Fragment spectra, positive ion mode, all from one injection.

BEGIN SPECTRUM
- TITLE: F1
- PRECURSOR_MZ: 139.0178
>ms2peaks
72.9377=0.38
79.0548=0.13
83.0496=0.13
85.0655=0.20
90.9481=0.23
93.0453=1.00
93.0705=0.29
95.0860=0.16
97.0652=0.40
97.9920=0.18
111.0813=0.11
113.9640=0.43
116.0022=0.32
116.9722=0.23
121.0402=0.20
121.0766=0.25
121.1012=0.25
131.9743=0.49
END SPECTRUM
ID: No confident match or formula. RT 11.7 min.

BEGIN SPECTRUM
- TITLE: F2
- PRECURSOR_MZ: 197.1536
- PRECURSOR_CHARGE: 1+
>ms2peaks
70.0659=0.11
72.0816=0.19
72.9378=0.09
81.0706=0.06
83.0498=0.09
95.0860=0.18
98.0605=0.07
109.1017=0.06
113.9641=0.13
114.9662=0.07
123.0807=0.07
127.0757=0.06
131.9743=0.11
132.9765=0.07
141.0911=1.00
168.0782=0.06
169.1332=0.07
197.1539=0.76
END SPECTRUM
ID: Losses from the precursor: C4H8 to 141.0911. Small ions: 141.0911 C8H13O2+, 127.0757 C7H11O2+, 123.0807 C8H11O+, 109.1017 C8H13+, 95.0860 C7H11+, 83.0498 C5H7O+. RT 11.7 min.

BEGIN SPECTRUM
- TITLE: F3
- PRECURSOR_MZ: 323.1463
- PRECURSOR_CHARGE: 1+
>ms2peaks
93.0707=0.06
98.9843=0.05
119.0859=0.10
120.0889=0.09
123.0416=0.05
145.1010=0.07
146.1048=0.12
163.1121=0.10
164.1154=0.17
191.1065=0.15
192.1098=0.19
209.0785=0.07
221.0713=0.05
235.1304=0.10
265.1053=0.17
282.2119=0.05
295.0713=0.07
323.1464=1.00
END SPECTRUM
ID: Small ions: 163.1121 C11H15O+, 145.1010 C11H13+, 119.0859 C9H11+. RT 11.8 min.

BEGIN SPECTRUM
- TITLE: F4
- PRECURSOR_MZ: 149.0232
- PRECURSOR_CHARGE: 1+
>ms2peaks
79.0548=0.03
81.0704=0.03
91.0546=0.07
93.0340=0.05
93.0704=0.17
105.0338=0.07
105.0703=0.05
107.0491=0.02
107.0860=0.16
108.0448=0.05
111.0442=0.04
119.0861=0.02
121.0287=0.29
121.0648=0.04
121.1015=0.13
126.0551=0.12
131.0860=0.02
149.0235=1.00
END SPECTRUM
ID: Composition C8H5O3+; not identified further. RT 11.8 min.

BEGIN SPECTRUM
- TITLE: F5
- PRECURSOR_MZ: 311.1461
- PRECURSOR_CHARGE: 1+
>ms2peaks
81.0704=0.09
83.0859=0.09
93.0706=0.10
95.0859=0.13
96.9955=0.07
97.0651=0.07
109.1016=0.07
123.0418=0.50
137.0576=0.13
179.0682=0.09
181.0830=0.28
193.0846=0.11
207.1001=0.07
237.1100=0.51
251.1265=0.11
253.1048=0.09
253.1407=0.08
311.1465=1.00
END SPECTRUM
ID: Ion C14H24NaO6+, likely [M+Na]+ of C14H24O6; structure open. (p = 0.82). RT 11.9 min.
Fragment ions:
- 81.0704: C6H9+
- 83.0859: C6H11+
- 93.0706: C7H9+
- 95.0859: C7H11+
- 97.0651: C6H9O+
- 109.1016: C8H13+
- 123.0418: C5H8NaO2+
- 137.0576: C6H10NaO2+
- 179.0682: C8H12NaO3+
- 181.0830: C8H14NaO3+
- 193.0846: C9H14NaO3+
- 207.1001: C10H16NaO3+
- 237.1100: C11H18NaO4+
- 251.1265: C12H20NaO4+
- 253.1048: C11H18NaO5+
- 253.1407: C12H22NaO4+
- 311.1465: precursor

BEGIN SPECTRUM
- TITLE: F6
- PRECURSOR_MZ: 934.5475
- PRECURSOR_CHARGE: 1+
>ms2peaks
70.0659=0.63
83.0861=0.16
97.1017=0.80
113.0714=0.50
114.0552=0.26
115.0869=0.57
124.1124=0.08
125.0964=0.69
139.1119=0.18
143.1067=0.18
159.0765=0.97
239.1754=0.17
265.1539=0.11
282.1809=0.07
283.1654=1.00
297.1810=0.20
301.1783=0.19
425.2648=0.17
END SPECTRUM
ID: Small ions: 159.0765 C6H11N2O3+, 143.1067 C8H15O2+, 139.1119 C9H15O+, 125.0964 C8H13O+, 124.1124 C8H14N+, 115.0869 C5H11N2O+, 114.0552 C5H8NO2+, 113.0714 C5H9N2O+, 97.1017 C7H13+, 83.0861 C6H11+. RT 12.0 min.

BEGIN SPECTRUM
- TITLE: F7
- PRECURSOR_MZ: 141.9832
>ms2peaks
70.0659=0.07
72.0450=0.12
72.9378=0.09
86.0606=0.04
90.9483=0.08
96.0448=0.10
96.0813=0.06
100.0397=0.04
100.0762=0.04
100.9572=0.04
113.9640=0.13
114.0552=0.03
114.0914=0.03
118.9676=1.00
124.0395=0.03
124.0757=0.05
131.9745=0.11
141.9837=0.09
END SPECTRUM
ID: Probably not a sample metabolite as such: chromium adduct ion, CrC2H6N2O2+. (p = 0.60). RT 12.1 min.

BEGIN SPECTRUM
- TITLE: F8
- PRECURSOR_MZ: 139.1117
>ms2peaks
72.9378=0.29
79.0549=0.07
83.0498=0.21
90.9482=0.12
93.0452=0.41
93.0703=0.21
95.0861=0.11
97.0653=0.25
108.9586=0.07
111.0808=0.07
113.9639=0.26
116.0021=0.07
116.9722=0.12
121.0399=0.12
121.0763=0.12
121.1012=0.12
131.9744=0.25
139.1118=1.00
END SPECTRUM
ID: Ion C9H15O+, likely [M+H]+ of C9H14O; structure open. RT 12.1 min.

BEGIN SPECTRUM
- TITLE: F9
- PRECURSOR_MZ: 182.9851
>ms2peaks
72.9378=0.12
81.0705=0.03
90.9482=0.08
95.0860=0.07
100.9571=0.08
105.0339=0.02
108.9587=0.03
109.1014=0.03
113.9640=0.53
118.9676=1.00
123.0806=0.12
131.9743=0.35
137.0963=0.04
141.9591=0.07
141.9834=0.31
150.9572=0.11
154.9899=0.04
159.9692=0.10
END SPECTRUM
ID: Likely inorganic or metal-containing ion. (p = 0.80). RT 12.1 min.

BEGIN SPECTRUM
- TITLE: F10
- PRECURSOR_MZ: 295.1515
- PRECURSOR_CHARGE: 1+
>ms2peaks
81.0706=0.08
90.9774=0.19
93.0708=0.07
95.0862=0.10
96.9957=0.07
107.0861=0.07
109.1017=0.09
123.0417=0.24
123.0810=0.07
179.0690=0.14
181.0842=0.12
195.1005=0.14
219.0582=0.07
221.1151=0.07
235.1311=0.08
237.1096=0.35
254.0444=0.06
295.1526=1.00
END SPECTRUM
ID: Losses from the precursor: C2H4O2 to 235.1311. Small ions: 123.0810 C8H11O+, 109.1017 C8H13+, 107.0861 C8H11+, 95.0862 C7H11+. RT 12.1 min.

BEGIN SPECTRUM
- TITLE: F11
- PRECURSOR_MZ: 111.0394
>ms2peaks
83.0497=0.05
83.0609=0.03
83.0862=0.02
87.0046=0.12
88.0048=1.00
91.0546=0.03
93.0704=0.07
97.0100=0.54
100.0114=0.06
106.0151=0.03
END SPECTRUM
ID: No confident match or formula. RT 12.2 min.

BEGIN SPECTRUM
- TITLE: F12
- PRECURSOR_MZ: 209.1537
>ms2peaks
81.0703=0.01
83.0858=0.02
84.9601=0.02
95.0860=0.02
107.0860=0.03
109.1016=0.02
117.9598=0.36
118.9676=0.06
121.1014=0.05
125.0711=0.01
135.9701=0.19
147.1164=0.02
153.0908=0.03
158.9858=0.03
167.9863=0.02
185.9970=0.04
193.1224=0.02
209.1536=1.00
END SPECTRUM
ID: Ion C13H21O2+, likely [M+H]+ of C13H20O2; structure open. RT 12.2 min.

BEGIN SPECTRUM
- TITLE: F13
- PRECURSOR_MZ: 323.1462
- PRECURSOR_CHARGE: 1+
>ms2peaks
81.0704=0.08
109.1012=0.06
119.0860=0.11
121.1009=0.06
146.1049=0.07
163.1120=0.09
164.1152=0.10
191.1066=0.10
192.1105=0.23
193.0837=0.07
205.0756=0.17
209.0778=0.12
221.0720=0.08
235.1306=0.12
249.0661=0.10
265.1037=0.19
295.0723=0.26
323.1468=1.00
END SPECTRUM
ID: Small ions: 163.1120 C11H15O+, 121.1009 C9H13+, 119.0860 C9H11+, 109.1012 C8H13+, 81.0704 C6H9+. RT 12.2 min.

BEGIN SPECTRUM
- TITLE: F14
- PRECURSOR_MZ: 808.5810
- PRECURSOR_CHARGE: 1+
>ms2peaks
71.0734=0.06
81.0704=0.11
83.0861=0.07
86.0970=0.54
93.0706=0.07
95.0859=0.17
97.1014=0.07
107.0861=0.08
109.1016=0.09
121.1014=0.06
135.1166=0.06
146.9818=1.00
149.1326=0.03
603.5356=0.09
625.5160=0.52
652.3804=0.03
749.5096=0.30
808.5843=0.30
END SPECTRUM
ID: Ion C44H84NNaO8P+, likely [M+Na]+ of C44H84NO8P; structure open. Class: Glycerophospholipids. (p = 0.71). RT 12.2 min.
Fragment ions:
- 81.0704: C6H9+
- 83.0861: C6H11+
- 86.0970: C5H12N+
- 93.0706: C7H9+
- 95.0859: C7H11+
- 97.1014: C7H13+
- 107.0861: C8H11+
- 109.1016: C8H13+
- 121.1014: C9H13+
- 135.1166: C10H15+
- 146.9818: C2H5NaO4P+
- 603.5356: C39H71O4+
- 749.5096: C41H75NaO8P+
- 808.5843: precursor

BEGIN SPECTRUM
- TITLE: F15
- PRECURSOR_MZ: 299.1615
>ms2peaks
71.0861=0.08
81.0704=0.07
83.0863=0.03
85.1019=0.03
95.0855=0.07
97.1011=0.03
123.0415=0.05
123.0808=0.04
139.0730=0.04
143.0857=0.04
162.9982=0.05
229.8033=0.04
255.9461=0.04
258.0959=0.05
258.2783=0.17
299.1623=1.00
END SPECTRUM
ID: Tentative composition C17H24NaO3+. Class: Benzene and substituted derivatives. (p = 0.63). RT 12.2 min.
Fragment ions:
- 71.0861: C5H11+
- 81.0704: C6H9+
- 83.0863: C6H11+
- 85.1019: C6H13+
- 95.0855: C7H11+
- 97.1011: C7H13+
- 123.0415: C5H8NaO2+
- 123.0808: C8H11O+
- 139.0730: C6H12NaO2+
- 143.0857: C11H11+
- 299.1623: precursor

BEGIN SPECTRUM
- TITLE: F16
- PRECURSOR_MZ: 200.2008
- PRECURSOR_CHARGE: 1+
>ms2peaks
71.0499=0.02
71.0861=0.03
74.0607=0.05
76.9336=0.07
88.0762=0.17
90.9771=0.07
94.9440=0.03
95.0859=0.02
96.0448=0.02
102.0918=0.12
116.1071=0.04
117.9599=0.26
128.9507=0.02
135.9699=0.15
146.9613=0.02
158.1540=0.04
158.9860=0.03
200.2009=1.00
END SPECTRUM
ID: Ion C12H26NO+, likely [M+H]+ of C12H25NO; structure open. RT 12.3 min.

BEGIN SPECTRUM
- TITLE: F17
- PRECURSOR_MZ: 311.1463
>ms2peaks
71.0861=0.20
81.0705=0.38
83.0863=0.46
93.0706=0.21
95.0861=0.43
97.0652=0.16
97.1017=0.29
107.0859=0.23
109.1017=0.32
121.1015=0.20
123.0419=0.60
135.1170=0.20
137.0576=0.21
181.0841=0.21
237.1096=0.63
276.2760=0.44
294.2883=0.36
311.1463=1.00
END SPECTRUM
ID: Tentative composition C14H24NaO6+. (p = 0.60). RT 12.3 min.
Fragment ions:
- 71.0861: C5H11+
- 81.0705: C6H9+
- 83.0863: C6H11+
- 93.0706: C7H9+
- 95.0861: C7H11+
- 97.0652: C6H9O+
- 97.1017: C7H13+
- 107.0859: C8H11+
- 109.1017: C8H13+
- 121.1015: C9H13+
- 123.0419: C5H8NaO2+
- 135.1170: C10H15+
- 137.0576: C6H10NaO2+
- 181.0841: C8H14NaO3+
- 237.1096: C11H18NaO4+
- 311.1463: precursor

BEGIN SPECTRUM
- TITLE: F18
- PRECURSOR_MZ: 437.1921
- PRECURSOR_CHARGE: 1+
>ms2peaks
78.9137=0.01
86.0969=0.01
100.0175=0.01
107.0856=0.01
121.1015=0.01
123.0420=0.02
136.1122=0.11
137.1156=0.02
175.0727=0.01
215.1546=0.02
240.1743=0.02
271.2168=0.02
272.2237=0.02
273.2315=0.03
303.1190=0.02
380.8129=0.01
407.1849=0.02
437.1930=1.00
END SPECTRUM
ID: Small ions: 136.1122 C9H14N+, 121.1015 C9H13+, 107.0856 C8H11+, 86.0969 C5H12N+. RT 12.4 min.

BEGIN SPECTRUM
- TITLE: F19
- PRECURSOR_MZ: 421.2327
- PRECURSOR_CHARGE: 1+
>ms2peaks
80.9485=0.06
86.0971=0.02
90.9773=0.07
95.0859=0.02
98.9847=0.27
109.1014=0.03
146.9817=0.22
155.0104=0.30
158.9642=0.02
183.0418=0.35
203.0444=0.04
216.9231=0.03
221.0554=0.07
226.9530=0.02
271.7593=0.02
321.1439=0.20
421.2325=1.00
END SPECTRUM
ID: [M+Na]+ of C18H39O7P, probably Tri(butoxyethyl)phosphate, CCCCOCCOP(=O)(OCCOCCCC)OCCOCCCC. Class: Organic phosphoric acids and derivatives. (p = 0.82). RT 12.4 min.
Fragment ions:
- 95.0859: C7H11+
- 109.1014: C8H13+
- 146.9817: C2H5NaO4P+
- 203.0444: C6H13NaO4P+
- 221.0554: C6H15NaO5P+
- 321.1439: C12H27NaO6P+
- 421.2325: precursor
Chance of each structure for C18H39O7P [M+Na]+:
- 0.82 Tri(butoxyethyl)phosphate, CCCCOCCOP(=O)(OCCOCCCC)OCCOCCCC
- 0.03 tris[2-(2-methylpropoxy)ethyl] phosphate, CC(C)COCCOP(=O)(OCCOCC(C)C)OCCOCC(C)C
- 0.15 other

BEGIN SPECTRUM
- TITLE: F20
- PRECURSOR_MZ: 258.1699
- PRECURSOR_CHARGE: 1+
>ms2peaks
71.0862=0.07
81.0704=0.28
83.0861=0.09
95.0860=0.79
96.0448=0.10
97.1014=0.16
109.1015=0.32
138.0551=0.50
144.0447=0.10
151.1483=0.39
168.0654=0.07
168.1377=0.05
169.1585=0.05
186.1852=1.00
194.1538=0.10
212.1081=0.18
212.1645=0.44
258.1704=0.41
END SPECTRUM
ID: Ion C13H24NO4+, likely [M+H]+ of C13H23NO4; structure open. Class: Carboxylic acids and derivatives. (p = 0.88). RT 12.4 min.
Fragment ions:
- 71.0862: C5H11+
- 81.0704: C6H9+
- 83.0861: C6H11+
- 95.0860: C7H11+
- 96.0448: C5H6NO+
- 97.1014: C7H13+
- 109.1015: C8H13+
- 138.0551: C7H8NO2+
- 151.1483: C11H19+
- 168.1377: C10H18NO+
- 169.1585: C11H21O+
- 186.1852: C11H24NO+
- 194.1538: C12H20NO+
- 212.1645: C12H22NO2+
- 258.1704: precursor

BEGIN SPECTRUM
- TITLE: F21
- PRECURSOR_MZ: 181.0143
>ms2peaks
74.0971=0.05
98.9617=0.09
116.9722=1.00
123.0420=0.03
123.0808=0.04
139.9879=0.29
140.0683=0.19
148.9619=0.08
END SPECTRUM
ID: Likely inorganic or metal-containing ion. (p = 0.80). RT 12.4 min.

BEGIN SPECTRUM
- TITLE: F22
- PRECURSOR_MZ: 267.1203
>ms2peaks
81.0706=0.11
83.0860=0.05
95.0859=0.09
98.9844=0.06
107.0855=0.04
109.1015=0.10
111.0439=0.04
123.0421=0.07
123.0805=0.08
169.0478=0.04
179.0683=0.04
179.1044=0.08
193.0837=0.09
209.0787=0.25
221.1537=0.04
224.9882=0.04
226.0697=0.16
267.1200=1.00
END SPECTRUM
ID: Ion C12H20NaO5+, likely [M+Na]+ of C12H20O5; structure open. This scan alone may not settle the call. (p = 0.81). RT 12.5 min.
Fragment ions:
- 81.0706: C6H9+
- 83.0860: C6H11+
- 95.0859: C7H11+
- 107.0855: C8H11+
- 109.1015: C8H13+
- 111.0439: C6H7O2+
- 123.0421: C5H8NaO2+
- 123.0805: C8H11O+
- 169.0478: C6H10NaO4+
- 179.0683: C8H12NaO3+
- 179.1044: C9H16NaO2+
- 193.0837: C9H14NaO3+
- 209.0787: C9H14NaO4+
- 267.1200: precursor

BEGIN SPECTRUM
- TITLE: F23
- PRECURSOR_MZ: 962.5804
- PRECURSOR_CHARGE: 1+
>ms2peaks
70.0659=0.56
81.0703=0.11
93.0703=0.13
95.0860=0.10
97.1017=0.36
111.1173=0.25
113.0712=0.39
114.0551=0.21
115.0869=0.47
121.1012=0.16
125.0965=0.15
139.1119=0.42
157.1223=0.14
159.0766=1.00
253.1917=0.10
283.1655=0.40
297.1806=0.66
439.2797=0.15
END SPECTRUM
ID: Small ions: 159.0766 C6H11N2O3+, 157.1223 C9H17O2+, 139.1119 C9H15O+, 125.0965 C8H13O+, 121.1012 C9H13+, 115.0869 C5H11N2O+, 114.0551 C5H8NO2+, 113.0712 C5H9N2O+, 111.1173 C8H15+, 97.1017 C7H13+, 95.0860 C7H11+, 93.0703 C7H9+, 81.0703 C6H9+. RT 12.6 min.

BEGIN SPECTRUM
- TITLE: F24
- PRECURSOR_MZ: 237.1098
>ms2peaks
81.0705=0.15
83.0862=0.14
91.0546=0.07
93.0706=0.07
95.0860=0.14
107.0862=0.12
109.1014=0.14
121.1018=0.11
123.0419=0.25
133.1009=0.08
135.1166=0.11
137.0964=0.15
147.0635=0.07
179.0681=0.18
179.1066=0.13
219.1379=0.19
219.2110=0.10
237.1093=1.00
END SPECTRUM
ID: Ion C11H18NaO4+, likely [M+Na]+ of C11H18O4; structure open. This scan alone may not settle the call. (p = 0.75). RT 12.6 min.
Fragment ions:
- 81.0705: C6H9+
- 83.0862: C6H11+
- 91.0546: C7H7+
- 93.0706: C7H9+
- 95.0860: C7H11+
- 107.0862: C8H11+
- 109.1014: C8H13+
- 121.1018: C9H13+
- 123.0419: C5H8NaO2+
- 133.1009: C10H13+
- 135.1166: C10H15+
- 137.0964: C9H13O+
- 179.0681: C8H12NaO3+
- 179.1066: C11H15O2+
- 237.1093: precursor

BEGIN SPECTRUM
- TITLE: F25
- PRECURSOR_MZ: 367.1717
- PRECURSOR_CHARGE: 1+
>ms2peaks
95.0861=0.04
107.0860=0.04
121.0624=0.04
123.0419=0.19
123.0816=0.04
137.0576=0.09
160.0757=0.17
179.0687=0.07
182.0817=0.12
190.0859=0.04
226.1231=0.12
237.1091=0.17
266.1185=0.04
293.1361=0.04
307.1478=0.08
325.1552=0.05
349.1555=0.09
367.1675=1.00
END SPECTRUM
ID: Small ions: 160.0757 C10H10NO+, 107.0860 C8H11+, 95.0861 C7H11+. RT 12.7 min.

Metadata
Mass spectrometer: Q Exactive
Study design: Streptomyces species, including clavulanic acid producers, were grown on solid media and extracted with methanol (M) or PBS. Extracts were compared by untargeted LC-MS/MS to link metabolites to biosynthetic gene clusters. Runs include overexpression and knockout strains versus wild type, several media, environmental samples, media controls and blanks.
Run type: blank
Title: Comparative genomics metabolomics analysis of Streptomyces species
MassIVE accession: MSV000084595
